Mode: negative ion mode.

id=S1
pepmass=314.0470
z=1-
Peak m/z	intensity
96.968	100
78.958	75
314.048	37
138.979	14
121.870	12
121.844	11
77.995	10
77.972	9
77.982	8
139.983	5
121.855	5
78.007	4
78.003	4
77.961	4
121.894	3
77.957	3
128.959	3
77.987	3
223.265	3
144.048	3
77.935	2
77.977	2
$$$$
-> Likely inorganic or metal-containing ion. tR 12.5 min.

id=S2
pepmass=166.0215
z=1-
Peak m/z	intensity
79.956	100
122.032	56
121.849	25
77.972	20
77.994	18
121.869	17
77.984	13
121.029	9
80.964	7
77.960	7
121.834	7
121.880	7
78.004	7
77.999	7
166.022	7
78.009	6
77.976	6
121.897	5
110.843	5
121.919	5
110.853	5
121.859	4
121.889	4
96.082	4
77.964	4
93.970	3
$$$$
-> Likely inorganic or metal-containing ion. The spectrum may be mixed. tR 11.4 min.

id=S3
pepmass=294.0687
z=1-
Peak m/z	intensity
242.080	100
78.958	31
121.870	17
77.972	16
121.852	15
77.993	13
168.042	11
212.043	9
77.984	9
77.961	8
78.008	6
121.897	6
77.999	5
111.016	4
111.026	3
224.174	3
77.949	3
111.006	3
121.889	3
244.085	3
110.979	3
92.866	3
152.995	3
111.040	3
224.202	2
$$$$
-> Best ion formula, uncertain: C8H20ClNO6P-. The selected precursor is its M+2 isotope peak. tR 10.8 min.

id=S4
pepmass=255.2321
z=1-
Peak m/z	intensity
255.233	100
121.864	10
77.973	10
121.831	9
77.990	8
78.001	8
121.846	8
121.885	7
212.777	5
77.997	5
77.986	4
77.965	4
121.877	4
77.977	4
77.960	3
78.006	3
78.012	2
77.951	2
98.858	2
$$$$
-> Best ion formula, uncertain: C16H31O2-. tR 10.9 min.

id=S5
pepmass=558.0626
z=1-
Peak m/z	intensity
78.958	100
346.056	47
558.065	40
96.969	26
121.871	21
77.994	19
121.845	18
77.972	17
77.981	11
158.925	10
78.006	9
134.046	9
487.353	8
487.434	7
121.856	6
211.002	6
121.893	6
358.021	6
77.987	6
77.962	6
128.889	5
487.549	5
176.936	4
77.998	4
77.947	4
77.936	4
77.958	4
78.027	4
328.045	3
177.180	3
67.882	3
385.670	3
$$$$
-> The ion is C15H22N5O14P2-. tR 12.2 min.

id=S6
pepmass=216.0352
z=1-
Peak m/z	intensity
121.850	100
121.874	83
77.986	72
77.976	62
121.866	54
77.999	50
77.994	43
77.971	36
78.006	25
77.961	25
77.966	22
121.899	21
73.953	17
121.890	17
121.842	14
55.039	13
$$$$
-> Likely inorganic or metal-containing ion. tR 10.8 min.

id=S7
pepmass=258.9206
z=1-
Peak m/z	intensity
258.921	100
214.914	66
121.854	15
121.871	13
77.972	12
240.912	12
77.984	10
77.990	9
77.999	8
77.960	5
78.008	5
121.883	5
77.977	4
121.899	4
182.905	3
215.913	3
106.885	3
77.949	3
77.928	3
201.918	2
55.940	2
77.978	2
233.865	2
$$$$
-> Likely inorganic or metal-containing ion. tR 10.6 min.

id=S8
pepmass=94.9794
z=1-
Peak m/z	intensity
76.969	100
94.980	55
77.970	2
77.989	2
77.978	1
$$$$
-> Likely inorganic or metal-containing ion. This scan alone may not settle the call. tR 12.9 min.

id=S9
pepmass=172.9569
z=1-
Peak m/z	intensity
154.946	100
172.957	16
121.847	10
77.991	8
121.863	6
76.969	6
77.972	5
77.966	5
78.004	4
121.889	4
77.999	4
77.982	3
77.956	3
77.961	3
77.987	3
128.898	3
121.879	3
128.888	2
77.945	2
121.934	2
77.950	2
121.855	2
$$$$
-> Likely inorganic or metal-containing ion. This scan alone may not settle the call. tR 12.8 min.

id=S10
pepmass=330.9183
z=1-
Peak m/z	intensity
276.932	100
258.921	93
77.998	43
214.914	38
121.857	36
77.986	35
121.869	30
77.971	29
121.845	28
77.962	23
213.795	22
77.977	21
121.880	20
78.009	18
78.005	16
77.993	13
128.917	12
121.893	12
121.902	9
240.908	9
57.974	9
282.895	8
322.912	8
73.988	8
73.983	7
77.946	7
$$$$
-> Likely inorganic or metal-containing ion. tR 10.6 min.

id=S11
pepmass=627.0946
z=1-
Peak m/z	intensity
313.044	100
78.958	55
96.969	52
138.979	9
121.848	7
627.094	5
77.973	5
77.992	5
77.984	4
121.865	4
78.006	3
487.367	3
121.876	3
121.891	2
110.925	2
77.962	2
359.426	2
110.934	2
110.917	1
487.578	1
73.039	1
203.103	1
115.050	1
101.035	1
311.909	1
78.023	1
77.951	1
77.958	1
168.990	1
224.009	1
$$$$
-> The ion is C16H29N4O18P2-. Another ion of the same compound would help confirm this. tR 12.5 min.

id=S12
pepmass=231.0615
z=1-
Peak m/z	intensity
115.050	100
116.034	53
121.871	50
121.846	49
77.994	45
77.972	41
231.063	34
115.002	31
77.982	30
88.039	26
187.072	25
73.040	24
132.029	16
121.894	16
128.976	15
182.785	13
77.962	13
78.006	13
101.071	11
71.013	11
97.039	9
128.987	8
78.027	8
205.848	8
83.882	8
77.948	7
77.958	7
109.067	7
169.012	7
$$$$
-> Neutral losses: CO2 to 187.072. tR 11.6 min.

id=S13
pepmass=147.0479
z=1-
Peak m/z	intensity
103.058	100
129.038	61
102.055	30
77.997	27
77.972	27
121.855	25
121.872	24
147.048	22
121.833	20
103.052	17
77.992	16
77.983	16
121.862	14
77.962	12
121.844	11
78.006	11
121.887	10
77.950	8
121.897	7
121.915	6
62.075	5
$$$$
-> Neutral losses: H2O to 129.038, CO2 to 103.058. tR 11.8 min.

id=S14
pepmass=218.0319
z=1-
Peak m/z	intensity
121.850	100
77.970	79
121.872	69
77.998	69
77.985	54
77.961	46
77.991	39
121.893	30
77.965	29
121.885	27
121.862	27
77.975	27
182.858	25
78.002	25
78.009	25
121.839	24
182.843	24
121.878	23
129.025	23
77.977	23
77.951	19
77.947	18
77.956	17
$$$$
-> Likely inorganic or metal-containing ion. tR 10.9 min.

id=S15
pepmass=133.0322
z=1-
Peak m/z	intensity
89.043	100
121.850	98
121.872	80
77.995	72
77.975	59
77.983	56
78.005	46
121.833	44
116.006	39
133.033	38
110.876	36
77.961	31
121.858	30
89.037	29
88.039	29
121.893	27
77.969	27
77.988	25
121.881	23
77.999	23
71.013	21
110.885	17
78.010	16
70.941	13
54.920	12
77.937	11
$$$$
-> Neutral losses: NH3 to 116.006, CO2 to 89.043. tR 12.1 min.

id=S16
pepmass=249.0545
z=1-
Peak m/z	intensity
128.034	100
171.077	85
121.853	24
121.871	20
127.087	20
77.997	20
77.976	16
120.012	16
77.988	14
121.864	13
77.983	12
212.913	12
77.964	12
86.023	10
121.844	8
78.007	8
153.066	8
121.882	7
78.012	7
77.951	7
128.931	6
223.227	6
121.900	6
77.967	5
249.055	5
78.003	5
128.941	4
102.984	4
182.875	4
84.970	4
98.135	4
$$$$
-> Best ion formula, uncertain: C8H13N2O5S-. This scan alone may not settle the call. tR 11.3 min.

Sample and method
Source: Mus musculus
Acquired on: Thermo Q Exactive HF hybrid Orbitrap
Study design: Mouse pancreatic cancer cells were treated with the glutamine antagonist DON, its pro-drug DRP-104, or vehicle to study effects on cellular metabolism. The design compares treated and vehicle cells by untargeted HILIC LC-MS metabolomics.
Treatment: DRP-104 (sirpiglenastat, DON pro-drug)
Material: cultured cells
Sample metadata: chromatography: HILIC; SeQuant ZIC- pHILIC (150 x 2.1mm, 5um)
Data set: Targeting Pancreatic Cancer Metabolic Dependencies through Glutamine Antagonism.
Repository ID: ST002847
